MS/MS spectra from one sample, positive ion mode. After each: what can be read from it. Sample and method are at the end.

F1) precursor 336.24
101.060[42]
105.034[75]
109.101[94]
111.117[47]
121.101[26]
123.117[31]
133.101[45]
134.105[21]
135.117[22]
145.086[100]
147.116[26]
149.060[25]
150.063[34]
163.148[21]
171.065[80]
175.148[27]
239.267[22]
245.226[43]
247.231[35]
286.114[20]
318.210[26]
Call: Low-mass fragments fit 133.101 C10H13+, 111.117 C8H15+, 109.101 C8H13+. It comes off at 5.0 min.

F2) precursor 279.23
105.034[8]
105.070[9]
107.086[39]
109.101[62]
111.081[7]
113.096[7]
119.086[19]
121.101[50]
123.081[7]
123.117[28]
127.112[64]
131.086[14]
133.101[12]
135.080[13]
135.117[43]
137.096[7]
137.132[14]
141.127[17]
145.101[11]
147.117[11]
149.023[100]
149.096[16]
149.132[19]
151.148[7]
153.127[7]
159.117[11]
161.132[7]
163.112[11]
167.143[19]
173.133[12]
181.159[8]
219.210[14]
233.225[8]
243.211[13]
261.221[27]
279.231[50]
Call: Low-mass fragments fit 135.117 C10H15+, 127.112 C8H15O+, 121.101 C9H13+. It comes off at 5.0 min.

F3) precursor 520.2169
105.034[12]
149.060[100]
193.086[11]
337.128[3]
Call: Unknown. It comes off at 5.0 min.

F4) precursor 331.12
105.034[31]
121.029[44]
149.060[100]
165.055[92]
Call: Unassigned. It comes off at 5.0 min.

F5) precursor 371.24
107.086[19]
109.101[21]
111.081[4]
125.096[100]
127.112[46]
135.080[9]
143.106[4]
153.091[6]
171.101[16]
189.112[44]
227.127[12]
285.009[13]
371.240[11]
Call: Low-mass fragments fit 127.112 C8H15O+, 125.096 C8H13O+, 109.101 C8H13+. It comes off at 5.0 min.

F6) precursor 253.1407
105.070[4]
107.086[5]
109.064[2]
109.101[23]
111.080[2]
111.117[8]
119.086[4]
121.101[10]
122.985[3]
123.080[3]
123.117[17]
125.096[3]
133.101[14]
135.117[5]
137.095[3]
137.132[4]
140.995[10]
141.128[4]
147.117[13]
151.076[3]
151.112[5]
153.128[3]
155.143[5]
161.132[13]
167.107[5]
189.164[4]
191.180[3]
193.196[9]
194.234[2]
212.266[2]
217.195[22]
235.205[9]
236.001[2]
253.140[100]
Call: Low-mass fragments fit 123.117 C9H15+, 111.117 C8H15+, 109.101 C8H13+. It comes off at 5.0 min.

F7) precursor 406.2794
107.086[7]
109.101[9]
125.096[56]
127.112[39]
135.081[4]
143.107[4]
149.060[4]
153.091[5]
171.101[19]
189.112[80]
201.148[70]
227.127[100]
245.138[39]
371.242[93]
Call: Low-mass fragments fit 127.112 C8H15O+, 125.096 C8H13O+, 109.101 C8H13+. It comes off at 5.0 min.

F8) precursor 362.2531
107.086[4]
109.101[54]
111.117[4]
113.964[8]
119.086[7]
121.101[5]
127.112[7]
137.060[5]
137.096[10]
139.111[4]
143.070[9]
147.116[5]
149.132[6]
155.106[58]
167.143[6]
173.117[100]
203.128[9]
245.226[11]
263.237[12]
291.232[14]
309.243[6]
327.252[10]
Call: Low-mass fragments fit 173.117 C9H17O3+, 155.106 C9H15O2+, 109.101 C8H13+. It comes off at 5.0 min.

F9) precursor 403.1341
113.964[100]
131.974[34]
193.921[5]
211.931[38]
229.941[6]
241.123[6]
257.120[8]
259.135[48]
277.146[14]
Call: Likely iron adduct ion: FeC16H31N2O4S+. (p = 0.83). It comes off at 5.0 min.

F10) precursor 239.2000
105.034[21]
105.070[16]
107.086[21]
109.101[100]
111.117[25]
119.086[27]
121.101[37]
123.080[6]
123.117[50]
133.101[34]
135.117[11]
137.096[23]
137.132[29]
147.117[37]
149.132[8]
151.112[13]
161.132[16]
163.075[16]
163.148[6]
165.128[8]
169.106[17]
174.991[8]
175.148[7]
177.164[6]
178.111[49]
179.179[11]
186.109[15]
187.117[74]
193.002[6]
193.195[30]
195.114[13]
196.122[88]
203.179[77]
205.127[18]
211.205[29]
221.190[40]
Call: Low-mass fragments fit 123.117 C9H15+, 121.101 C9H13+, 109.101 C8H13+. It comes off at 5.0 min.

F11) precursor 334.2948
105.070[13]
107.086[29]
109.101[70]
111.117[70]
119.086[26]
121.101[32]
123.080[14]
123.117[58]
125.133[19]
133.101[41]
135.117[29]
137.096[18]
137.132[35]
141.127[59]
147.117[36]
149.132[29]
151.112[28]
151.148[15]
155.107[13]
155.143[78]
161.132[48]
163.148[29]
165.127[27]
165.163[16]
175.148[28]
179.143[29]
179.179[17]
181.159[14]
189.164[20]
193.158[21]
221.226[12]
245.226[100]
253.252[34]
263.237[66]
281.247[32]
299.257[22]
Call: Low-mass fragments fit 123.117 C9H15+, 111.117 C8H15+, 109.101 C8H13+. It comes off at 5.1 min.

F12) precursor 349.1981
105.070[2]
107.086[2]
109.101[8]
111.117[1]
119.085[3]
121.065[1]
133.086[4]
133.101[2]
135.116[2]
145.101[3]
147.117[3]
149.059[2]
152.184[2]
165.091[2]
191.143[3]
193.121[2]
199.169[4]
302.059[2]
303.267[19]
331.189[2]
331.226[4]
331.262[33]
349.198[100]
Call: Low-mass fragments fit 133.086 C6H13O3+, 119.085 C9H11+, 109.101 C8H13+. It comes off at 5.1 min.

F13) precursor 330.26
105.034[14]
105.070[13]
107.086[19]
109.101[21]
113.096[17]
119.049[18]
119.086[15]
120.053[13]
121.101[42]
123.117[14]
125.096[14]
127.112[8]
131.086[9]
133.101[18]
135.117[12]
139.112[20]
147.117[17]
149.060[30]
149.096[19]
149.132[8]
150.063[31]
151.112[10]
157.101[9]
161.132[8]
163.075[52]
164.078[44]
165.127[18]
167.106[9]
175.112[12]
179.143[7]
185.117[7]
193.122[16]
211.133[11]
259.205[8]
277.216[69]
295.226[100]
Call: Low-mass fragments fit 121.101 C9H13+, 109.101 C8H13+, 107.086 C8H11+. It comes off at 5.1 min.

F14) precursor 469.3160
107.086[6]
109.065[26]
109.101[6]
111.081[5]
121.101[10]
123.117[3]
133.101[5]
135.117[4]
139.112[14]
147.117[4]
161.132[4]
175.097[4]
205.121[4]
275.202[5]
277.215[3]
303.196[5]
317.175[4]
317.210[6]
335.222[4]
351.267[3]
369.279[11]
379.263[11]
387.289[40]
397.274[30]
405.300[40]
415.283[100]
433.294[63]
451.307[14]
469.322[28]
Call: Low-mass fragments fit 139.112 C9H15O+, 121.101 C9H13+, 109.065 C7H9O+. It comes off at 5.1 min.

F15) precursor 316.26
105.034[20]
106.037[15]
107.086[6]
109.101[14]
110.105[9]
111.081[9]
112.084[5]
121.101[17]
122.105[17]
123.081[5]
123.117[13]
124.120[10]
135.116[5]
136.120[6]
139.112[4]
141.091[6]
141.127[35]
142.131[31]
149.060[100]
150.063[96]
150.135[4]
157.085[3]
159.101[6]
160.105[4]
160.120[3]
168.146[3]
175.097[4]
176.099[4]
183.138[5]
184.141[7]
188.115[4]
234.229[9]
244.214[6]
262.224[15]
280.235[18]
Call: Low-mass fragments fit 123.117 C9H15+, 121.101 C9H13+, 109.101 C8H13+. It comes off at 5.1 min.

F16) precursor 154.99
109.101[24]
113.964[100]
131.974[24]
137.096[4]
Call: Likely iron adduct ion: FeC4H7N2O+. (p = 0.92). It comes off at 5.1 min.

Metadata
The study covers: Homo sapiens, Felis catus
Mass spectrometer: qExactive
Study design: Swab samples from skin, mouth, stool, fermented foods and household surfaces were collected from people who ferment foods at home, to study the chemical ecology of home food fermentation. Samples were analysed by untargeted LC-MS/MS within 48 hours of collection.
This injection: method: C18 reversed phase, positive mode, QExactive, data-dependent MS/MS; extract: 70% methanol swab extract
Study: Fermentation Festival Samples GNPS
MassIVE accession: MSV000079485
